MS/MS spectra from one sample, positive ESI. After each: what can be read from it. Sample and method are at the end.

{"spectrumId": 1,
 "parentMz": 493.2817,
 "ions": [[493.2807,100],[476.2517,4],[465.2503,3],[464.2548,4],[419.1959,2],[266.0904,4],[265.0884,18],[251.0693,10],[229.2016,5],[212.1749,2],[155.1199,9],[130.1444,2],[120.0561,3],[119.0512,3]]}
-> [M+H]+ of C28H36N4O4; a weak lead is O=C1CC2NCCCNCCCCN(CCCN1)C(=O)C1c3c(cccc32)OC1c1ccc(O)cc1 or something close to it. (p = 0.50). Eluted at 2.5 min.
Possible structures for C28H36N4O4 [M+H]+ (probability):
O=C1C2c3cc(ccc3OC2c2ccc(O)cc2)C2CC(O)=NCCCN1CCCCNCCCN2 27%
O=C1CC2NCCCNCCCCN(CCCN1)C(=O)C=Cc1ccc(O)c(c1)Oc1ccc2cc1 15%
O=C1CC2NCCCNCCCCN(CCCN1)C(=O)C1c3c(cccc32)OC1c1ccc(O)cc1 14%
something else 44%
Fragment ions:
493.2807: C28H37N4O4+ (precursor)
476.2517: C28H34N3O4+ (loss of NH3)
465.2503: C26H33N4O4+ (loss of C2H4)
464.2548: C27H34N3O4+ (loss of CH3N)
419.1959: C25H27N2O4+ (loss of C3H10N2)
251.0693: C16H11O3+
229.2016: C11H25N4O+
212.1749: C11H22N3O+
120.0561: C6H6N3+

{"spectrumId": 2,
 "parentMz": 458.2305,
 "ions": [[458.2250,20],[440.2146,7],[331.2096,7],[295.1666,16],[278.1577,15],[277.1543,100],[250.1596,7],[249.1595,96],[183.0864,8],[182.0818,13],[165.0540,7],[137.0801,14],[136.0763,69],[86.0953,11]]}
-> [M+H]+ of C24H31N3O6; a weak lead is Tyr-Leu-Tyr, CC(C)CC(NC(=O)C(N)Cc1ccc(O)cc1)C(=O)NC(Cc1ccc(O)cc1)C(=O)O or something close to it. (p = 0.51). Eluted at 2.8 min.
Possible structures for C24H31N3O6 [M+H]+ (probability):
Tyr-Leu-Tyr, CC(C)CC(NC(=O)C(N)Cc1ccc(O)cc1)C(=O)NC(Cc1ccc(O)cc1)C(=O)O 16%
Tyr-Ile-Tyr, CCC(C)C(NC(=O)C(N)Cc1ccc(O)cc1)C(=O)NC(Cc1ccc(O)cc1)C(=O)O 7%
Leu-Tyr-Tyr, CC(C)CC(N)C(=O)NC(Cc1ccc(O)cc1)C(=O)NC(Cc1ccc(O)cc1)C(=O)O 7%
Ile-Tyr-Tyr, CCC(C)C(N)C(=O)NC(Cc1ccc(O)cc1)C(=O)NC(Cc1ccc(O)cc1)C(=O)O 4%
something else 66%
Fragment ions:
458.2250: C24H32N3O6+ (precursor)
440.2146: C24H30N3O5+ (loss of H2O)
277.1543: C15H21N2O3+
250.1596: C18H20N+
249.1595: C14H21N2O2+
183.0864: C6H15O6+
182.0818: C9H12NO3+
165.0540: C9H9O3+
136.0763: C8H10NO+
86.0953: C5H12N+

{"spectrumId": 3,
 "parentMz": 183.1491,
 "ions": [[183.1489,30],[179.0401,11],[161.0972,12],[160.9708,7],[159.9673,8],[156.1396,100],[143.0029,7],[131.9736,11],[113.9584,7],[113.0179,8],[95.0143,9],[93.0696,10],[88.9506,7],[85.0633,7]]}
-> Best ion formula, uncertain: C10H19N2O+. Eluted at 3.0 min.

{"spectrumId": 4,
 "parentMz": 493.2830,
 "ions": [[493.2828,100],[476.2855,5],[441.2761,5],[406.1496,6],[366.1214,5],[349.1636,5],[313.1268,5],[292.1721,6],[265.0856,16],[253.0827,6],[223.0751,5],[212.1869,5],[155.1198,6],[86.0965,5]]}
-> Ion formula C28H37N4O4+; adduct and structure open. This scan alone may not settle the call. Eluted at 2.4 min.

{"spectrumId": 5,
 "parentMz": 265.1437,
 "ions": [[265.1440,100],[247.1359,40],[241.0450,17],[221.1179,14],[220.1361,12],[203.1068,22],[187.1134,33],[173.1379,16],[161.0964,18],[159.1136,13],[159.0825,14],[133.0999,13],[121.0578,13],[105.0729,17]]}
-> Likely formula C15H20O4 ([M+H]+, ion C15H21O4+). Eluted at 2.3 min.

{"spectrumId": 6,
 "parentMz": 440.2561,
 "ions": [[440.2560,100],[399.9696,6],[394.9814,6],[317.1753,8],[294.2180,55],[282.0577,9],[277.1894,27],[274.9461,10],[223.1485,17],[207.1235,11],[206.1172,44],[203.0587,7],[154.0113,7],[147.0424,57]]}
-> Likely formula C25H33N3O4 ([M+H]+, ion C25H34N3O4+). (p = 0.81). Eluted at 2.5 min.
Possible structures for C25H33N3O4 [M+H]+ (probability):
O=C(C=Cc1ccc(O)cc1)NCCCCNCCCNC(=O)CCc1ccc(O)cc1 (in silico) 16%
O=C(C=Cc1ccc(O)cc1)NCCCNCCCCNC(=O)CCc1ccc(O)cc1 (in silico) 3%
something else 81%
Fragment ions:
440.2560: C25H34N3O4+ (precursor)
317.1753: C19H25O4+
294.2180: C16H28N3O2+
277.1894: C16H25N2O2+
223.1485: C17H19+
206.1172: C12H16NO2+

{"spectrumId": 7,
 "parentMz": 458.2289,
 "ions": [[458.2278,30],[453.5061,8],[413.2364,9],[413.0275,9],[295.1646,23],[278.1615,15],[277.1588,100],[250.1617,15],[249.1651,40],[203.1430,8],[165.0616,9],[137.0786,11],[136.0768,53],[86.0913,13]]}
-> Likely formula C24H31N3O6 ([M+H]+, ion C24H32N3O6+). (p = 0.77). Eluted at 2.8 min.
Possible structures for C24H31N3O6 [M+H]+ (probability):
Leu-Tyr-Tyr, CC(C)CC(N)C(=O)NC(Cc1ccc(O)cc1)C(=O)NC(Cc1ccc(O)cc1)C(=O)O 19%
Tyr-Leu-Tyr, CC(C)CC(NC(=O)C(N)Cc1ccc(O)cc1)C(=O)NC(Cc1ccc(O)cc1)C(=O)O 19%
Tyr-Ile-Tyr, CCC(C)C(NC(=O)C(N)Cc1ccc(O)cc1)C(=O)NC(Cc1ccc(O)cc1)C(=O)O 17%
Ile-Tyr-Tyr, CCC(C)C(N)C(=O)NC(Cc1ccc(O)cc1)C(=O)NC(Cc1ccc(O)cc1)C(=O)O 4%
something else 41%
Fragment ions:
458.2278: C24H32N3O6+ (precursor)
295.1646: C15H23N2O4+
277.1588: C20H21O+
249.1651: C19H21+
203.1430: C14H19O+
136.0768: C8H10NO+

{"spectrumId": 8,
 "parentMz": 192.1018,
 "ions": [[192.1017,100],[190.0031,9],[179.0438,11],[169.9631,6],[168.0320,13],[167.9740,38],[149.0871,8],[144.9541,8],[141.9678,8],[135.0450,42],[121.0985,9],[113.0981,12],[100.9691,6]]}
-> Best ion formula, uncertain: C11H14NO2+. Eluted at 2.1 min.

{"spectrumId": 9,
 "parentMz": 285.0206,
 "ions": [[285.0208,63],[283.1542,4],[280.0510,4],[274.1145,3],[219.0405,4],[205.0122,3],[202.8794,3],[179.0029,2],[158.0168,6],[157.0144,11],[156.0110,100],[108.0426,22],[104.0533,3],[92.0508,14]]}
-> Tentatively Sulfachloropyridazine, Nc1ccc(S(=O)(=O)Nc2ccc(Cl)nn2)cc1 (C10H9ClN4O2S, [M+H]+). This scan alone may not settle the call. (p = 0.54). Eluted at 2.5 min.
Possible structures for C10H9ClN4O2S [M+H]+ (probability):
Sulfachloropyridazine, Nc1ccc(S(=O)(=O)Nc2ccc(Cl)nn2)cc1 54%
Sulfaclozine, Nc1ccc(S(=O)(=O)Nc2cncc(Cl)n2)cc1 33%
sulfachlorpyrazine, Nc1ccc(S(=O)(=O)Nc2cnc(Cl)cn2)cc1 3%
something else 10%
Fragment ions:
285.0208: C10H10ClN4O2S+ (precursor)
156.0110: C6H6NO2S+

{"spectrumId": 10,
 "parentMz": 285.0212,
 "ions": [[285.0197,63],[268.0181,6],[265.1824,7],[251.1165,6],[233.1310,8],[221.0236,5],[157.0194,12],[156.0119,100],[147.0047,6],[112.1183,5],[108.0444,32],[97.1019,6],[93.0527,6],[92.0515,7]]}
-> Tentatively Sulfaclozine, Nc1ccc(S(=O)(=O)Nc2cncc(Cl)n2)cc1 (C10H9ClN4O2S, [M+H]+). (p = 0.56). Eluted at 2.5 min.
Possible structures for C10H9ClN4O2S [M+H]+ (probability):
Sulfaclozine, Nc1ccc(S(=O)(=O)Nc2cncc(Cl)n2)cc1 56%
Sulfachloropyridazine, Nc1ccc(S(=O)(=O)Nc2ccc(Cl)nn2)cc1 35%
sulfachlorpyrazine, Nc1ccc(S(=O)(=O)Nc2cnc(Cl)cn2)cc1 5%
something else 4%
Fragment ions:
285.0197: C10H10ClN4O2S+ (precursor)
221.0236: C9H6ClN4O+ (loss of CH4OS)
156.0119: C6H6NO2S+
108.0444: C6H6NO+

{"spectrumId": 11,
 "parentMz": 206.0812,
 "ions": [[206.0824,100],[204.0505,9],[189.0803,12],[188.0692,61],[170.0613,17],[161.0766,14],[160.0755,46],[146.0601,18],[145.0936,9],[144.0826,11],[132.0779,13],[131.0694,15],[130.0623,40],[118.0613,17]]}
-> Ion formula C11H12NO3+; adduct and structure open. This scan alone may not settle the call. Eluted at 2.6 min.

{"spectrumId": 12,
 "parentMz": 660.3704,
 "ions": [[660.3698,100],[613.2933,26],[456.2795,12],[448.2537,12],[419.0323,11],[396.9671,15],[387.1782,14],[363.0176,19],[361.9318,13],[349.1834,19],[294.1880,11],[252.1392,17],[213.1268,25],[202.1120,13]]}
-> Best ion formula, uncertain: C32H50N7O8+. This scan alone may not settle the call. Eluted at 2.2 min.

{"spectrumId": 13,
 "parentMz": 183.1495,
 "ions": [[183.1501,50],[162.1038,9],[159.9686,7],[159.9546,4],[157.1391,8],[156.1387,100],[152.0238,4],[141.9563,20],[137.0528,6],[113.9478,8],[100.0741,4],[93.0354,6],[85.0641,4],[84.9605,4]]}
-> Likely formula C10H18N2O ([M+H]+, ion C10H19N2O+). This scan alone may not settle the call. (p = 0.90). Eluted at 3.0 min.
Fragment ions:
183.1501: C10H19N2O+ (precursor)
156.1387: C9H18NO+ (loss of HCN)

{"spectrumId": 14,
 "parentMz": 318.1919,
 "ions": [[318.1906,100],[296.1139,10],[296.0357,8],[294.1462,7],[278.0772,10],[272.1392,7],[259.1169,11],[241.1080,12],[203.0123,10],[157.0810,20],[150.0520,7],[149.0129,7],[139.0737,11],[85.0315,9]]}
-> Ion formula C15H28NO6+; adduct and structure open. This scan alone may not settle the call. Eluted at 2.1 min.

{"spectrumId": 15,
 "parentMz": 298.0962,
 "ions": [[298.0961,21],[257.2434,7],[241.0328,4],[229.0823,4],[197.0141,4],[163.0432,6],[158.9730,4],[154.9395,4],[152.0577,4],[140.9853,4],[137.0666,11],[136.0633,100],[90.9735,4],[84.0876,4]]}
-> Likely formula C11H15N5O3S ([M+H]+, ion C11H16N5O3S+). (p = 0.90). Eluted at 1.0 min.
Possible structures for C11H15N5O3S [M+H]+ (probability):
5'-methylthioadenosine, CSCC1OC(n2cnc3c(N)ncnc32)C(O)C1O 22%
CC1(n2cnc3c(N)ncnc32)OC(CO)C(O)C1S 3%
something else 75%
Fragment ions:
298.0961: C11H16N5O3S+ (precursor)
163.0432: C6H11O3S+

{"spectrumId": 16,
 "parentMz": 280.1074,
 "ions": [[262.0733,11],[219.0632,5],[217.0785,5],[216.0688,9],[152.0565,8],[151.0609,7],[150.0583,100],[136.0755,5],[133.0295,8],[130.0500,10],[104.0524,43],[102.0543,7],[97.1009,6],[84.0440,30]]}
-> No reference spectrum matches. Formula: undetermined. Small ions: 130.0500 C5H8NO3+, 102.0543 C4H8NO2+, 97.1009 C7H13+, 84.0440 C4H6NO+. Commonly read as 84.0440 (glutamate or glutamine fragment), though other structures fit. Eluted at 0.6 min.

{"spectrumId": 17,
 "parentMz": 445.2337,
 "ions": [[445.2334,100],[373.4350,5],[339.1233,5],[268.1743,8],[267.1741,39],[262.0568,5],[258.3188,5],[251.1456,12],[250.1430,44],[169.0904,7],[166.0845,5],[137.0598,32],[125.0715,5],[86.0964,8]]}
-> Best ion formula, uncertain: C24H33N2O6+. (p = 0.57). Eluted at 3.1 min.
Possible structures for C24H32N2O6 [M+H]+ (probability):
JBIR-94, COc1cc(CCC(=O)NCCCCNC(=O)CCc2ccc(O)c(OC)c2)ccc1O 39%
something else 61%
Fragment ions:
268.1743: C11H26NO6+
267.1741: C19H23O+
250.1430: C14H20NO3+
137.0598: C8H9O2+
125.0715: C6H9N2O+
86.0964: C5H12N+

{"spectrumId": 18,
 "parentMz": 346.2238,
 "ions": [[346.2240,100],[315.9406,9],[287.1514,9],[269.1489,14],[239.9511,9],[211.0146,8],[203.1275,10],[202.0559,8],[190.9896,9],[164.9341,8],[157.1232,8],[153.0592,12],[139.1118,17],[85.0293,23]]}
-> Best ion formula, uncertain: C17H32NO6+. This scan alone may not settle the call. Eluted at 2.9 min.

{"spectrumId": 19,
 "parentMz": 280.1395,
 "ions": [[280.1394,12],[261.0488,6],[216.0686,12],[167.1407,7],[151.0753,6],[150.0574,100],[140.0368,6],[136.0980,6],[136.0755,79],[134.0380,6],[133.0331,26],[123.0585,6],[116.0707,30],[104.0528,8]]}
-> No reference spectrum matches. Ranked ion formulas (unconfirmed): C12H26NO2S2+ (49% of fragment height). Small ions: 116.0707 C5H10NO2+. Eluted at 0.7 min.

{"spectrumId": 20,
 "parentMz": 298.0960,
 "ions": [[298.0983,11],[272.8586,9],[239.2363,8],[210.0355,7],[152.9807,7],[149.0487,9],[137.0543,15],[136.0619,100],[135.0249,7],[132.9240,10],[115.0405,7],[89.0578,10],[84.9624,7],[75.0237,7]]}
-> [M+H]+ of C11H15N5O3S; a weak lead is 5'-methylthioadenosine, CSCC1OC(n2cnc3c(N)ncnc32)C(O)C1O or something close to it. Likely class: 5'-deoxyribonucleosides. (p = 0.56). Eluted at 1.1 min.
Possible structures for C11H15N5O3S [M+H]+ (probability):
5'-methylthioadenosine, CSCC1OC(n2cnc3c(N)ncnc32)C(O)C1O 36%
CC1(n2cnc3c(N)ncnc32)OC(CO)C(O)C1S 8%
CSC1C(O)C(CO)OC1n1cnc2c(N)ncnc21 7%
something else 49%
Fragment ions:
298.0983: C11H16N5O3S+ (precursor)
136.0619: C5H6N5+
135.0249: C8H7S+

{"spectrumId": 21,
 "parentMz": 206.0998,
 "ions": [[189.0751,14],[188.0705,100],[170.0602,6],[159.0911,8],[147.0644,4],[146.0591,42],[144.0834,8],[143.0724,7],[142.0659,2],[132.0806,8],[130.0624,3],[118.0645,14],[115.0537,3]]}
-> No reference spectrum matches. Formula: undetermined. Small ions: 132.0806 C9H10N+. Eluted at 0.9 min.

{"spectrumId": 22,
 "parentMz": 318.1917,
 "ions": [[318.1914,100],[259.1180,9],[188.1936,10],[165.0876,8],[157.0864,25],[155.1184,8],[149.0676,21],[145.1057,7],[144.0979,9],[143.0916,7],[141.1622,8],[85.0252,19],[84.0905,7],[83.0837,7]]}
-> Best ion formula, uncertain: C15H28NO6+. This scan alone may not settle the call. Eluted at 2.1 min.

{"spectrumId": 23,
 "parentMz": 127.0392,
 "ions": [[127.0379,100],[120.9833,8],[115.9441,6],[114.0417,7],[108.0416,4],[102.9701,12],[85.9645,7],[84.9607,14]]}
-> Best ion formula, uncertain: C6H7O3+. This spectrum alone may not be enough to confirm it. Eluted at 0.7 min.

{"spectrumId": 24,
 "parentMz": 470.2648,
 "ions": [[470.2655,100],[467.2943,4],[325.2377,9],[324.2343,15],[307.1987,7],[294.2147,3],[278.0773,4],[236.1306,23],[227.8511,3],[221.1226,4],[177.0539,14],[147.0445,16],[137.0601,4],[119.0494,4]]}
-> Likely formula C26H35N3O5 ([M+H]+, ion C26H36N3O5+). This scan alone may not settle the call. (p = 0.71). Eluted at 2.7 min.
Fragment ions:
470.2655: C26H36N3O5+ (precursor)
324.2343: C22H30NO+
278.0773: C12H12N3O5+
177.0539: C10H9O3+
147.0445: C9H7O2+
137.0601: C8H9O2+
119.0494: C8H7O+

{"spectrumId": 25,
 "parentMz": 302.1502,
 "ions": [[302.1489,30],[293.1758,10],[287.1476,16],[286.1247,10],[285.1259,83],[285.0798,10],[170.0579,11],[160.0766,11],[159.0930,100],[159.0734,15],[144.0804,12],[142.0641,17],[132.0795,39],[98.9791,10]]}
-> Ion formula C16H20N3O3+; adduct and structure open. Eluted at 2.3 min.

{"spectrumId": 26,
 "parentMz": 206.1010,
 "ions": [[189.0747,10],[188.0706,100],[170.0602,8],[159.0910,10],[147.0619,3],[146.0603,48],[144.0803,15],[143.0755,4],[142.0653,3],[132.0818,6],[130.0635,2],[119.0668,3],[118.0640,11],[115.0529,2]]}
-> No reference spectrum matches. Formula: undetermined. Small ions: 144.0803 C10H10N+, 132.0818 C9H10N+. Eluted at 0.9 min.

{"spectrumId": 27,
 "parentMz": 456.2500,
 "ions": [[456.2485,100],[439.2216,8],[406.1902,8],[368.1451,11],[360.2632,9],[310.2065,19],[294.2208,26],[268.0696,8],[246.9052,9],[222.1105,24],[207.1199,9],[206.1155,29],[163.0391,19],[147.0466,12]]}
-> Best ion formula, uncertain: C25H34N3O5+. Eluted at 2.5 min.

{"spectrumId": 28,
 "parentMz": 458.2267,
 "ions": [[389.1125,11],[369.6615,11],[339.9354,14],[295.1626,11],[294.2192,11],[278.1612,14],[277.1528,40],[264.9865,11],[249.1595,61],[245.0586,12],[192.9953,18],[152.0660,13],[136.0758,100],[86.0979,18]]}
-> Likely formula C24H31N3O6 ([M+H]+, ion C24H32N3O6+). (p = 0.74). Eluted at 2.7 min.
Possible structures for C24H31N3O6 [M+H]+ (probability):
Tyr-Leu-Tyr, CC(C)CC(NC(=O)C(N)Cc1ccc(O)cc1)C(=O)NC(Cc1ccc(O)cc1)C(=O)O 22%
Tyr-Ile-Tyr, CCC(C)C(NC(=O)C(N)Cc1ccc(O)cc1)C(=O)NC(Cc1ccc(O)cc1)C(=O)O 17%
Tyr-Tyr-Leu, CC(C)CC(NC(=O)C(Cc1ccc(O)cc1)NC(=O)C(N)Cc1ccc(O)cc1)C(=O)O 8%
Leu-Tyr-Tyr, CC(C)CC(N)C(=O)NC(Cc1ccc(O)cc1)C(=O)NC(Cc1ccc(O)cc1)C(=O)O 6%
something else 47%
Fragment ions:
295.1626: C15H23N2O4+
278.1612: C12H24NO6+
277.1528: C15H21N2O3+
249.1595: C14H21N2O2+
245.0586: C17H9O2+
152.0660: C3H10N3O4+
136.0758: C8H10NO+

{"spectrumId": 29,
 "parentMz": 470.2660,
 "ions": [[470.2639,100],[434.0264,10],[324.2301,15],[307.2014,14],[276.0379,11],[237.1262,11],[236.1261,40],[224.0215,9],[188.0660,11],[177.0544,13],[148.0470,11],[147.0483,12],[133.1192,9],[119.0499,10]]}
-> Best ion formula, uncertain: C26H36N3O5+. This scan alone may not settle the call. Eluted at 2.7 min.

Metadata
Organism or sample type: Homo sapiens
Acquired on: impact
This injection: material: feces; method: C18 reverse phase, ESI positive, Maxis Impact HD; time: day 0; clinical group: healthy; extract: ethanol-water (9:1)
Title: Malawi Legume Study
Repository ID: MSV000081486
